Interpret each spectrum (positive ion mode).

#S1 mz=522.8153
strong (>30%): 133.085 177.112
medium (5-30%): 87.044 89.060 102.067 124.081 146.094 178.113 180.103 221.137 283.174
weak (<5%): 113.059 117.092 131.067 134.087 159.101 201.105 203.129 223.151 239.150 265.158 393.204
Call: Fragments with one fitting formula: 89.060 C4H9O2+, 87.044 C4H7O2+. Possible markers: 89.060 (polyethylene glycol unit). No formula scored well. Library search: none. Eluted at 273 s.

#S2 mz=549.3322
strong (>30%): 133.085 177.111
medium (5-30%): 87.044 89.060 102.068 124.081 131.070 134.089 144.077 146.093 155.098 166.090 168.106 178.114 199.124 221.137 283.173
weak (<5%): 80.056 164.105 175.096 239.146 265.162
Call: Fragments with one fitting formula: 89.060 C4H9O2+, 87.044 C4H7O2+. Possible markers: 89.060 (polyethylene glycol unit). No formula scored well. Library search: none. Eluted at 273 s.

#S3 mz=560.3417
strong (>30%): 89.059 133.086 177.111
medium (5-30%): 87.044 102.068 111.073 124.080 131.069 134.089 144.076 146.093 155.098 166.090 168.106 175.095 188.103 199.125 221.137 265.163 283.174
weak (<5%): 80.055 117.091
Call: Fragments with one fitting formula: 89.059 C4H9O2+, 87.044 C4H7O2+. Possible markers: 89.059 (polyethylene glycol unit). No formula scored well. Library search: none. Eluted at 274 s.

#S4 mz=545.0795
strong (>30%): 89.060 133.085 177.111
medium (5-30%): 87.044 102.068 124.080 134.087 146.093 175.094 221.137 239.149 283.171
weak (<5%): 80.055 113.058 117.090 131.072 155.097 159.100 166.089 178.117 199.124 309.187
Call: Fragments with one fitting formula: 89.060 C4H9O2+, 87.044 C4H7O2+. Possible markers: 89.060 (polyethylene glycol unit). No formula scored well. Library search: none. Eluted at 274 s.

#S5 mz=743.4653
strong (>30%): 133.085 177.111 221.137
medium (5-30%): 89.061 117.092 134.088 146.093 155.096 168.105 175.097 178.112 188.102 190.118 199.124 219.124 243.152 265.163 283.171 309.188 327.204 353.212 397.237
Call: Fragments with one fitting formula: 117.092 C6H13O2+. No formula scored well. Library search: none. Eluted at 274 s.

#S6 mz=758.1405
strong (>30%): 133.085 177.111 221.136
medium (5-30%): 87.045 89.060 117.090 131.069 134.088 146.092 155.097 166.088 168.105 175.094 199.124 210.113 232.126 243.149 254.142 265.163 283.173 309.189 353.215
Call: Fragments with one fitting formula: 89.060 C4H9O2+, 87.045 C4H7O2+. Possible markers: 89.060 (polyethylene glycol unit). No formula scored well. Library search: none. Eluted at 274 s.

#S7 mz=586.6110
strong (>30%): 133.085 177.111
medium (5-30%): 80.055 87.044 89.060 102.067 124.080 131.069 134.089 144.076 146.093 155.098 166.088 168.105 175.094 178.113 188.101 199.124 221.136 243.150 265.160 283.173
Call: Fragments with one fitting formula: 89.060 C4H9O2+, 87.044 C4H7O2+. Possible markers: 89.060 (polyethylene glycol unit). No formula scored well. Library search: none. Eluted at 275 s.

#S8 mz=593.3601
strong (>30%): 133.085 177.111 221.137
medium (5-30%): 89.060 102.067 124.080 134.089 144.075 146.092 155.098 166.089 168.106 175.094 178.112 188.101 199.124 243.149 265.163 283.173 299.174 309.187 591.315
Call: Fragments with one fitting formula: 89.060 C4H9O2+. Possible markers: 89.060 (polyethylene glycol unit). No formula scored well. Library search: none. Eluted at 276 s.

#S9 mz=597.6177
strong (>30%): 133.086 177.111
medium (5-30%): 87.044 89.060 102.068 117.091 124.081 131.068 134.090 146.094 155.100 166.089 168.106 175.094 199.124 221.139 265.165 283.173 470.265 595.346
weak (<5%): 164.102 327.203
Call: Fragments with one fitting formula: 89.060 C4H9O2+, 87.044 C4H7O2+. Possible markers: 89.060 (polyethylene glycol unit). No formula scored well. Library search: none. Eluted at 277 s.

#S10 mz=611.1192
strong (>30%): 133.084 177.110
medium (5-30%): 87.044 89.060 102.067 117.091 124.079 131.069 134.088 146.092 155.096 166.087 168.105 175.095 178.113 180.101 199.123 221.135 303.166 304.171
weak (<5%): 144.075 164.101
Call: Fragments with one fitting formula: 89.060 C4H9O2+, 87.044 C4H7O2+. Possible markers: 89.060 (polyethylene glycol unit). No formula scored well. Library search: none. Eluted at 277 s.

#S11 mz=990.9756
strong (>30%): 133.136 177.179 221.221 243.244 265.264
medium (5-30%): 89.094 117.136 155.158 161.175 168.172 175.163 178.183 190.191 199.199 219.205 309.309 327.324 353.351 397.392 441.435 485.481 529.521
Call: Fragments with one fitting formula: 161.175 C7H21N4+, 89.094 C5H13O+. No formula scored well. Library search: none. Eluted at 285 s.

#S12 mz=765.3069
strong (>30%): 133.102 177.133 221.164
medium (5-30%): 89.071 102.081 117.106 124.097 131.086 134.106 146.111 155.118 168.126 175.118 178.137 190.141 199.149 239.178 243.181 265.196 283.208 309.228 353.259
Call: Fragments with one fitting formula: 89.071 C3H9N2O+. No formula scored well. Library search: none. Eluted at 286 s.

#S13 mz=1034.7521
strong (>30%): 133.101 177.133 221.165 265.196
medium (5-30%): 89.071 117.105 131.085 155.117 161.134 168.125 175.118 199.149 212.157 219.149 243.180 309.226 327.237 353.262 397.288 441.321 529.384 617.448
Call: Fragments with one fitting formula: 133.101 C10H13+, 131.085 C10H11+, 89.071 C3H9N2O+. No formula scored well. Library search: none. Eluted at 286 s.

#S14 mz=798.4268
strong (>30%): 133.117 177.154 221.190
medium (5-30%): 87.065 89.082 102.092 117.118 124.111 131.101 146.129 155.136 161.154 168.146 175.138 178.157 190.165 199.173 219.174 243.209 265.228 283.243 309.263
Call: Fragments with one fitting formula: 161.154 C9H21O2+, 146.129 C6H16N3O+, 102.092 C5H12NO+. No formula scored well. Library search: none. Eluted at 288 s.

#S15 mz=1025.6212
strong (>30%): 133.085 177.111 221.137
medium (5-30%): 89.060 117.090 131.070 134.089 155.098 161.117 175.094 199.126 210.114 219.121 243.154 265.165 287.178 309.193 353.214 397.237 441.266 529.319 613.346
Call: Fragments with one fitting formula: 89.060 C4H9O2+. No formula scored well. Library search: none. Eluted at 294 s.

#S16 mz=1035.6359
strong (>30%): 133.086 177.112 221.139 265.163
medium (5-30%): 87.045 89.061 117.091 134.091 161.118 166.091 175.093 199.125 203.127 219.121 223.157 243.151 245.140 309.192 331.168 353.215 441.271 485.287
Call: Fragments with one fitting formula: 89.061 C4H9O2+, 87.045 C4H7O2+. Possible markers: 89.061 (polyethylene glycol unit). No formula scored well. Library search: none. Eluted at 294 s.

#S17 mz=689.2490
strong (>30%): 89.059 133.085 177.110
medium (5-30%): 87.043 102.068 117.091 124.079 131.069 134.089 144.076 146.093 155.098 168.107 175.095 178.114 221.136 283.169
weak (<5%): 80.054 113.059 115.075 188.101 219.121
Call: Fragments with one fitting formula: 89.059 C4H9O2+, 87.043 C4H7O2+. Possible markers: 89.059 (polyethylene glycol unit). No formula scored well. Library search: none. Eluted at 295 s.

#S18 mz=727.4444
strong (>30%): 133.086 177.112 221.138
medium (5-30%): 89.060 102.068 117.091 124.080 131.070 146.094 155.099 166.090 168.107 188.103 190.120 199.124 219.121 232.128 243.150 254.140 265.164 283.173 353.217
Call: Tentative composition C35H67O15+. (p = 0.54). Eluted at 296 s.
Peaks: 89.060: C4H9O2+; 117.091: C6H13O2+; 131.070: C6H11O3+; 133.086: C6H13O3+; 177.112: C8H17O4+; 219.121: C10H19O5+; 221.138: C10H21O5+; 265.164: C12H25O6+; 283.173: C12H27O7+; 353.217: C16H33O8+

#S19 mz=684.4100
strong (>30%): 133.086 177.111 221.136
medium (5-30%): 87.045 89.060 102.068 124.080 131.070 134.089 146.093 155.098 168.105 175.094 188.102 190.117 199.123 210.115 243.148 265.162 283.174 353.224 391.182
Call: Fragments with one fitting formula: 89.060 C4H9O2+, 87.045 C4H7O2+. Possible markers: 89.060 (polyethylene glycol unit). No formula scored well. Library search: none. Eluted at 296 s.

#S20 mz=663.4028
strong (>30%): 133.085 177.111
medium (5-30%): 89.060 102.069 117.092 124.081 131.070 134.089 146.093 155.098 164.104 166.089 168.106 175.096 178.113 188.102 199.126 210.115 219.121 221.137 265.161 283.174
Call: Fragments with one fitting formula: 117.092 C6H13O2+, 89.060 C4H9O2+. Possible markers: 89.060 (polyethylene glycol unit). No formula scored well. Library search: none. Eluted at 297 s.

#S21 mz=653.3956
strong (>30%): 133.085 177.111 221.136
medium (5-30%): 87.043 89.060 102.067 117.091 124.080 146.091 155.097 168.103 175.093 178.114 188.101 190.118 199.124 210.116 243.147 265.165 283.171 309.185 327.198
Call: Tentative composition C34H57N2O10+. Another ion of the same compound would help confirm this. (p = 0.83). Eluted at 297 s.
Peaks: 87.043: C4H7O2+; 117.091: C6H13O2+; 243.147: C15H19N2O+; 265.165: C12H25O6+; 283.171: C12H27O7+; 309.185: C21H25O2+; 327.198: C14H31O8+

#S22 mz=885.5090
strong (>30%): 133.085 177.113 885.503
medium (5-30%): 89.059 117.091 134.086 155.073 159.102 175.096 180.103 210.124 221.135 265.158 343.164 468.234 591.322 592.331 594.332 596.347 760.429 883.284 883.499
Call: Fragments with one fitting formula: 89.059 C4H9O2+. Possible markers: 89.059 (polyethylene glycol unit). No formula scored well. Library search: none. Eluted at 298 s.

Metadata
Listed for the study as a whole: Homo sapiens, Bacteria
Acquired on: Orbitrap Fusion
Preparation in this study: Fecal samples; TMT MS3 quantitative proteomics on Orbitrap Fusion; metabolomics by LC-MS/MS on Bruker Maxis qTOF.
Dataset: UC Severity Multiomics MSV000082094
Tags: Ulcerative Colitis, Metaproteomics, Quantitative Proteomics
MassIVE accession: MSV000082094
